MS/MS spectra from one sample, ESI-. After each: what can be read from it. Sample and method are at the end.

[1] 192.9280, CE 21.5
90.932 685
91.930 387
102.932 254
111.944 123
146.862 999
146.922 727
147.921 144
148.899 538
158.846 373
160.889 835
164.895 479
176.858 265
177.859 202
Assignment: Reads as inorganic or metal-containing ion. The spectrum may be mixed. Elutes at 1814 s.

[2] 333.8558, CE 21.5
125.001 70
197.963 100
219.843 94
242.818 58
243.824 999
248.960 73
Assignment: Reads as inorganic or metal-containing ion. A better scan would help confirm this. Elutes at 1814 s.

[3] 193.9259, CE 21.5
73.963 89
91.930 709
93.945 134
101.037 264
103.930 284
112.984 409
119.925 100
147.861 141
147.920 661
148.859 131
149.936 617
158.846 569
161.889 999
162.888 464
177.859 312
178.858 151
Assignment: Reads as inorganic or metal-containing ion. The spectrum may be mixed. Elutes at 1815 s.

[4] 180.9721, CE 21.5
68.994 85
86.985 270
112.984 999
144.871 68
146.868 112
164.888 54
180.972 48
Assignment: Reads as inorganic or metal-containing ion. The spectrum may be mixed. Elutes at 1815 s.

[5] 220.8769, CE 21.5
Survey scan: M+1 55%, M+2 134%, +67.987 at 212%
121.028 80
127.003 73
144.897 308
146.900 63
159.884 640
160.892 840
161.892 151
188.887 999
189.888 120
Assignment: Reads as inorganic or metal-containing ion. Elutes at 1815 s.

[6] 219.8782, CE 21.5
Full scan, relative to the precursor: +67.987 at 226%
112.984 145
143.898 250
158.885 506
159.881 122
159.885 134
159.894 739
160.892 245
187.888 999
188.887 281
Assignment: Reads as inorganic or metal-containing ion. Elutes at 1815 s.

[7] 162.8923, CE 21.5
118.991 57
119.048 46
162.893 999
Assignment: Reads as inorganic or metal-containing ion. A better scan would help confirm this. Elutes at 1816 s.

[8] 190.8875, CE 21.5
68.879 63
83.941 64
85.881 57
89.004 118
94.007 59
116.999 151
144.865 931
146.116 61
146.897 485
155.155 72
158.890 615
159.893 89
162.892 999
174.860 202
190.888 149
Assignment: Reads as inorganic or metal-containing ion. The spectrum may be mixed. Elutes at 1816 s.

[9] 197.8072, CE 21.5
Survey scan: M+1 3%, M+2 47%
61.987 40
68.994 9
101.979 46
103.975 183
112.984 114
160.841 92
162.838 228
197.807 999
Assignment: Reads as inorganic or metal-containing ion. Elutes at 1816 s.

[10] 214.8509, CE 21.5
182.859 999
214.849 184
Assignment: Reads as inorganic or metal-containing ion. A better scan would help confirm this. Elutes at 1816 s.

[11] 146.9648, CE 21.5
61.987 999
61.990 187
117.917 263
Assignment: Reads as inorganic or metal-containing ion. A better scan would help confirm this. Elutes at 1817 s.

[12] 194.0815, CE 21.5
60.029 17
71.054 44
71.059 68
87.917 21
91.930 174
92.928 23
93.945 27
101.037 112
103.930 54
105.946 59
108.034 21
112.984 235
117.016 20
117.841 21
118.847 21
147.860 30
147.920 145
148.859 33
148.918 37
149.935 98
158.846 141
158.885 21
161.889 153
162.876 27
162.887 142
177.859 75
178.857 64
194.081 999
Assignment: Reads as inorganic or metal-containing ion. A better scan would help confirm this. The spectrum may be mixed. Elutes at 1817 s.

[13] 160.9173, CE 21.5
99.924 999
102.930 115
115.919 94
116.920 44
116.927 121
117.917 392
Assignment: Reads as inorganic or metal-containing ion. The spectrum may be mixed. Elutes at 1817 s.

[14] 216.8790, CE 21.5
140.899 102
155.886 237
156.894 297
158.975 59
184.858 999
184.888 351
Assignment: Reads as inorganic or metal-containing ion. The spectrum may be mixed. Elutes at 1817 s.

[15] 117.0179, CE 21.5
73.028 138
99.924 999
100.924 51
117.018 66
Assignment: Reads as inorganic or metal-containing ion. The spectrum may be mixed. Elutes at 1817 s.

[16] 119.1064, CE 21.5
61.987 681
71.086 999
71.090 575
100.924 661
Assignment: Reads as inorganic or metal-containing ion. A better scan would help confirm this. The spectrum may be mixed. Elutes at 1818 s.

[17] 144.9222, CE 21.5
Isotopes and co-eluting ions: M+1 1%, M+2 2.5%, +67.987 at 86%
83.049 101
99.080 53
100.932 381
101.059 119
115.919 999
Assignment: Reads as inorganic or metal-containing ion. Elutes at 1819 s.

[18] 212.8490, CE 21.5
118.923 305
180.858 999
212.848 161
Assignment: Reads as inorganic or metal-containing ion. Elutes at 1819 s.

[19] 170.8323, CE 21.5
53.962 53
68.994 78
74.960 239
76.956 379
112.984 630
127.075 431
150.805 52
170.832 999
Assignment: Reads as inorganic or metal-containing ion. The spectrum may be mixed. Elutes at 1819 s.

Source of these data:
Species: Solanum lycopersicum
MS platform: Thermo Q Exactive Plus Orbitrap
Preparation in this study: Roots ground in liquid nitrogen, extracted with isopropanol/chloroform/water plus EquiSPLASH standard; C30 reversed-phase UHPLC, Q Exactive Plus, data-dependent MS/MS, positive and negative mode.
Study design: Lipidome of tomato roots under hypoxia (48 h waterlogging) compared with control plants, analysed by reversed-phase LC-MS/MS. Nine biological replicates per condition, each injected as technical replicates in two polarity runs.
Material: roots
Treatment: hypoxia (48 h waterlogging)
Strain: Moneymaker
Method: C30 reversed phase, negative mode
Extract: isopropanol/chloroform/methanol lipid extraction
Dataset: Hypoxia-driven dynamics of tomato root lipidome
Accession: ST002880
